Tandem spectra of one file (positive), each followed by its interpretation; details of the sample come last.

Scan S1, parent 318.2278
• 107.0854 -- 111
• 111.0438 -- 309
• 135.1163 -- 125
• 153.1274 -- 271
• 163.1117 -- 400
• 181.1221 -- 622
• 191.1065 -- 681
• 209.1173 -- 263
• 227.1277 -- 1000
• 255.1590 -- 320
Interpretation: Likely formula C16H28O5 ([M+NH4]+, ion C16H32NO5+). Much of the strong signal is not assigned to this ion. RT 332 s.

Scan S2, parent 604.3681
• 97.1012 -- 433 (C7H13+)
• 107.0855 -- 193 (C8H11+)
• 109.1012 -- 306 (C8H13+)
• 125.0961 -- 630
• 189.1120 -- 591 (C9H17O4+)
• 227.1278 -- 1000 (C12H19O4+)
• 397.2217 -- 284 (C21H33O7+)
• 399.2379 -- 541 (C21H35O7+)
• 415.2325 -- 247 (C21H35O8+)
• 569.3318 -- 360 (C30H49O10+)
Interpretation: Ion formula probably C30H54NO11+. RT 333 s.

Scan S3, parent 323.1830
• 81.0701 -- 405 (C6H9+)
• 93.0699 -- 281 (C7H9+)
• 95.0856 -- 296 (C7H11+)
• 107.0855 -- 247 (C8H11+)
• 109.0648 -- 299 (C7H9O+)
• 109.1012 -- 218 (C8H13+)
• 151.1120 -- 267 (C10H15O+)
• 179.1068 -- 215 (C11H15O2+)
• 277.1797 -- 212
• 323.1829 -- 1000 (C16H28NaO5+ precursor)
Interpretation: Likely formula C16H28O5 ([M+Na]+, ion C16H28NaO5+). Another ion of the same compound would help confirm this. RT 332 s.

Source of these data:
Species named by the depositors: Homo sapiens
Instrument: Q Exactive
Preparation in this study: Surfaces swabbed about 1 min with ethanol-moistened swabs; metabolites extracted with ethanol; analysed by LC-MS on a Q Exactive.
Material: surface swab
Extract: ethanol
Setting: house
Project: Homechem LCMS data
Keywords: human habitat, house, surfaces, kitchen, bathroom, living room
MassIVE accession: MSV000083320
